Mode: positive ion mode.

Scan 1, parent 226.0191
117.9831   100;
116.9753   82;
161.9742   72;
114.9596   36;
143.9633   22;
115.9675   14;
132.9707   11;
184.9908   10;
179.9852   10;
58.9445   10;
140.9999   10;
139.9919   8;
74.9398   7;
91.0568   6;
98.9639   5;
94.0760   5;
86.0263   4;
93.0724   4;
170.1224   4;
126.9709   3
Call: Reads as inorganic or metal-containing ion. Retention 6.3 min.

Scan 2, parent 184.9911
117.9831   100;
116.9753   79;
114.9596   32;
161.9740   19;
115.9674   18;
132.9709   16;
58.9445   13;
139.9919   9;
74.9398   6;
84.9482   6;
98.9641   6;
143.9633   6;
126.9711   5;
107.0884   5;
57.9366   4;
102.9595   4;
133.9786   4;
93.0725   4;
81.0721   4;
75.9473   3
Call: Reads as inorganic or metal-containing ion. Retention 5.5 min.

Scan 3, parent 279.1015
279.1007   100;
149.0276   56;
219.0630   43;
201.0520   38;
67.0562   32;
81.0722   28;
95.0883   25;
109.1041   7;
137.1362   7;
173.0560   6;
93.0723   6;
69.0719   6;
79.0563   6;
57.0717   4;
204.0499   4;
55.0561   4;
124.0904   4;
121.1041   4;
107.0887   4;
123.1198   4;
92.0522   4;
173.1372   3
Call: Tentative composition C10H19N2O5S+. This spectrum alone may not be enough to confirm it. Retention 5.8 min.

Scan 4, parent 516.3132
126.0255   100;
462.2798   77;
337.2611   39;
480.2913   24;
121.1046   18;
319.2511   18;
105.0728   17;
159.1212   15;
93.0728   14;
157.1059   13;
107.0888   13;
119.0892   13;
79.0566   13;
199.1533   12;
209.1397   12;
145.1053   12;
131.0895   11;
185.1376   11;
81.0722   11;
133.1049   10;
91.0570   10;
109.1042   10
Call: Mass differences fit 2 H2O to 480.2913, 3 H2O to 462.2798. No confident formula. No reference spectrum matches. Retention 5.6 min.

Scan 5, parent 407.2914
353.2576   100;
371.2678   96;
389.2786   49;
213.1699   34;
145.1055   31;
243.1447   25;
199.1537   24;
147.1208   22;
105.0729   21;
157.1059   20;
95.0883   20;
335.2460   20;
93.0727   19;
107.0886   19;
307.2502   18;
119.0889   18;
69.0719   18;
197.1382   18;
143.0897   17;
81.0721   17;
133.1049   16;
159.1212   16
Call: Formula candidates: C23H39N2O4+ (score 0.57, explains 34%). The first would be C23H38N2O4 as [M+H]+. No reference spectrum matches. Retention 5.9 min.

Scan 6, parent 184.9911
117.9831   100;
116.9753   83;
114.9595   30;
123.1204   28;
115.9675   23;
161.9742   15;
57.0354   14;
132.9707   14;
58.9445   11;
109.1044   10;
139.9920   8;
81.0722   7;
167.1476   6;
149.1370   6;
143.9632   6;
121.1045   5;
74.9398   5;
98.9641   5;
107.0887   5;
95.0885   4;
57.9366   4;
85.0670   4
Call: Reads as inorganic or metal-containing ion. Retention 5.9 min.

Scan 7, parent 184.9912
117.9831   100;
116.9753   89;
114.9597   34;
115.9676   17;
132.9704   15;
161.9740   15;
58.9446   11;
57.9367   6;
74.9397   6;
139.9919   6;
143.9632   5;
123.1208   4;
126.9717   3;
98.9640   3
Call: Reads as inorganic or metal-containing ion. Retention 6.2 min.

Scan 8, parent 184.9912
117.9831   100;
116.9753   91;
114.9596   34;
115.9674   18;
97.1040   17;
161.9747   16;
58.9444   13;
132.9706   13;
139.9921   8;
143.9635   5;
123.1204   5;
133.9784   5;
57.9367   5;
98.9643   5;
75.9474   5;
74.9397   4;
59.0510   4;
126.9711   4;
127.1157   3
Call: Reads as inorganic or metal-containing ion. Retention 6.1 min.

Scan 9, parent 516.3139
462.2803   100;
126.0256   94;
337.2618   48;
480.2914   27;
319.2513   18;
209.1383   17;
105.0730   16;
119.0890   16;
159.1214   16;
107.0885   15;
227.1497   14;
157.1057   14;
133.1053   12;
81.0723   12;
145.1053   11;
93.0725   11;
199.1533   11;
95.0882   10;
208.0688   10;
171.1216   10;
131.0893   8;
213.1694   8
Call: Mass differences fit 2 H2O to 480.2914, 3 H2O to 462.2803. No confident formula. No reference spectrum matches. Retention 5.5 min.

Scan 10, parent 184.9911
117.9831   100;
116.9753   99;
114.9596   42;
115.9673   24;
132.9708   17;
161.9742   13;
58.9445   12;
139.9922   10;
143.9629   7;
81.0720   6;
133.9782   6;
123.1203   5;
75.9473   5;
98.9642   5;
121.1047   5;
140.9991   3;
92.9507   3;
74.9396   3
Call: Reads as inorganic or metal-containing ion. Retention 5.6 min.

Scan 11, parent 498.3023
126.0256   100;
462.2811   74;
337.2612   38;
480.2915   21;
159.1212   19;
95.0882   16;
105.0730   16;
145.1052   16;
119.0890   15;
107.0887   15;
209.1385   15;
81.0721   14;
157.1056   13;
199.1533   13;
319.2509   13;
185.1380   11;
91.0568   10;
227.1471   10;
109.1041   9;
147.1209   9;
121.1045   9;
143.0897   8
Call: Mass differences fit H2O to 480.2915, 2 H2O to 462.2811. No confident formula. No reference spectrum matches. Retention 5.5 min.

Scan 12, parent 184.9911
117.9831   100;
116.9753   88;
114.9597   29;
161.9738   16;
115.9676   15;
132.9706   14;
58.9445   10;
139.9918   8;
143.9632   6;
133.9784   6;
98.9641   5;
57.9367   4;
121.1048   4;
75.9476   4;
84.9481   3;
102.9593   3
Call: Reads as inorganic or metal-containing ion. Retention 5.6 min.

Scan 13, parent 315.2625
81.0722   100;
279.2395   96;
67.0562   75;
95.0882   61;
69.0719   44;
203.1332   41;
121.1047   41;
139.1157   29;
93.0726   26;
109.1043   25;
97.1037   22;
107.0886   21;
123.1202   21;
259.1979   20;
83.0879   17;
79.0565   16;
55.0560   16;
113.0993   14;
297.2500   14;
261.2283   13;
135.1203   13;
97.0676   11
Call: Tentative composition C17H35N2O3+. A better scan would help confirm this. Much of the strong signal is not assigned to this ion. Retention 5.9 min.

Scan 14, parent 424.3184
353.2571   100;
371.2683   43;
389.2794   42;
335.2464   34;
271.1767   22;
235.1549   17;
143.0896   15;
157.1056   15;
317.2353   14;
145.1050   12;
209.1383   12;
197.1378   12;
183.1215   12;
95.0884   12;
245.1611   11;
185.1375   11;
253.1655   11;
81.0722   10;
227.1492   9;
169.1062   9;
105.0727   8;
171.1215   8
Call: Tentative composition C23H42N3O4+. This spectrum alone may not be enough to confirm it. Retention 5.8 min.

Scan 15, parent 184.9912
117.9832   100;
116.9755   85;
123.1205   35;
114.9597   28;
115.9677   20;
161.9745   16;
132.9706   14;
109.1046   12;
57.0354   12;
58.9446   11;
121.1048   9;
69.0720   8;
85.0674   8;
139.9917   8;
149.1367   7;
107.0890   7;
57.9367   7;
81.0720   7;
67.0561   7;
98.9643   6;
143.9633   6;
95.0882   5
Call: Reads as inorganic or metal-containing ion. Retention 5.9 min.

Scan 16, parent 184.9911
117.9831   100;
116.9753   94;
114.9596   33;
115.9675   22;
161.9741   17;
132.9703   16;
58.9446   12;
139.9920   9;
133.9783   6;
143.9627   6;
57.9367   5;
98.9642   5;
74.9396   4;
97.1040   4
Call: Reads as inorganic or metal-containing ion. Retention 6.1 min.

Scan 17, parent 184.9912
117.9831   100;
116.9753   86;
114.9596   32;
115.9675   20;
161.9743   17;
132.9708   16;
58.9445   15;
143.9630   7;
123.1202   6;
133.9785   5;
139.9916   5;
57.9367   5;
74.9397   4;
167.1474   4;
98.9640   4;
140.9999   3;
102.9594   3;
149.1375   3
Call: Reads as inorganic or metal-containing ion. Retention 6.0 min.

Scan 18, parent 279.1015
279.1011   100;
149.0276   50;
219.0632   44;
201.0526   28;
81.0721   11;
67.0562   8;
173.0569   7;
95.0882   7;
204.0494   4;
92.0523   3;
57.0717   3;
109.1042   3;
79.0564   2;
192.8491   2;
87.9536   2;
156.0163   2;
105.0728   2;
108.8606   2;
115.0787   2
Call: Tentative composition C10H19N2O5S+. This spectrum alone may not be enough to confirm it. Retention 6.0 min.

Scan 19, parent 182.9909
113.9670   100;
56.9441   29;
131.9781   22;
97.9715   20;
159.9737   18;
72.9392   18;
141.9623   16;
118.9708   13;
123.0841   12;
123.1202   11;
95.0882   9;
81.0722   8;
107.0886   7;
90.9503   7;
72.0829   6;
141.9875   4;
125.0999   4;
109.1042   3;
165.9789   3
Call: Reads as inorganic or metal-containing ion. Retention 6.3 min.

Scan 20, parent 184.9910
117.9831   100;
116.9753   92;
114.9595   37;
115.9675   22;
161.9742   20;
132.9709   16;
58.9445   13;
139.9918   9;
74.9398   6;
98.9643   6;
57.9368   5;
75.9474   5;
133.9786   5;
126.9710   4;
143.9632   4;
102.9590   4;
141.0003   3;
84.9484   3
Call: Reads as inorganic or metal-containing ion. Retention 6.3 min.

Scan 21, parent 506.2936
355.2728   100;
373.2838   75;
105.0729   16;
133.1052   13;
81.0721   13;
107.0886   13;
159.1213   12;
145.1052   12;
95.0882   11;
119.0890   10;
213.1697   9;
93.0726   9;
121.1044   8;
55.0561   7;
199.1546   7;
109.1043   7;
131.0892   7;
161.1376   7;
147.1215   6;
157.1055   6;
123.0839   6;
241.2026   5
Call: Formula candidates: C28H44NO5S+ (score 0.16, explains 51%). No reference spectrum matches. Retention 5.7 min.

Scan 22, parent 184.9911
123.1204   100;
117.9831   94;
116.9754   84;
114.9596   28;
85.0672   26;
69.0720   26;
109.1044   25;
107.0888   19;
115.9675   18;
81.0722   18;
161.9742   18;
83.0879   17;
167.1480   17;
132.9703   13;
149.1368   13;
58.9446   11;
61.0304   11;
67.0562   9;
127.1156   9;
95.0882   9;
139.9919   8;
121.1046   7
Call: Reads as inorganic or metal-containing ion. A better scan would help confirm this. Retention 5.8 min.

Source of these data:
Sample origin: Mus musculus
Mass spectrometer: Q Exactive
Study: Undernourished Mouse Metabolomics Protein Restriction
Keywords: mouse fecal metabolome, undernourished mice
